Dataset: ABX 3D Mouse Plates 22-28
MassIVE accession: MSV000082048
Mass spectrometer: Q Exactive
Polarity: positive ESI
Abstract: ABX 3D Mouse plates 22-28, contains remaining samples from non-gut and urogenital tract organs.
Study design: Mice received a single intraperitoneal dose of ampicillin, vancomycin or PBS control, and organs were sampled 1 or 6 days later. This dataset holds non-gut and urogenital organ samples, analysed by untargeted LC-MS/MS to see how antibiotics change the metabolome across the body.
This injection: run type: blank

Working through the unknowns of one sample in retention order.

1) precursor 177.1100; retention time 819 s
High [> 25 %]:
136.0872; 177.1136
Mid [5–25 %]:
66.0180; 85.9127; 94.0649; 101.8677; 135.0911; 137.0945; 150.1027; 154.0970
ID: By mass alone: 94.0649 C6H8N+.

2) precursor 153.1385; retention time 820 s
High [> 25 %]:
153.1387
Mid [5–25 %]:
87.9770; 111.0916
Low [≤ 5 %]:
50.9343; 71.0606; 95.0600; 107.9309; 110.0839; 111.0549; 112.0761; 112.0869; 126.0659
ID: Ion formula C9H17N2+; adduct and structure open. This scan alone may not settle the call.

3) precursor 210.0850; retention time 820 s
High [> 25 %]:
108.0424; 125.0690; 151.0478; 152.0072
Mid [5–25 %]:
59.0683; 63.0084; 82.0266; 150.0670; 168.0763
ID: Best ion formula, uncertain: C7H13N3NaO3+. (p = 0.77).
Fragment ions: 168.0763 C7H10N3O2+ (loss of H3NaO); 152.0072 C3H3N3NaO3+ (loss of C4H10); 151.0478 C5H8N2NaO2+ (loss of C2H5NO); 150.0670 C7H8N3O+ (loss of H5NaO2); 125.0690 C4H10N2NaO+ (loss of C3H3NO2); 108.0424 C4H7NNaO+; 82.0266 C2H5NNaO+; 63.0084 CH3O3+
Candidates for C7H13N3O3 [M+Na]+, with the chance of each: CC(=O)NC(=O)NC(C)NC(C)=O (in silico) (17%); something else (83%)
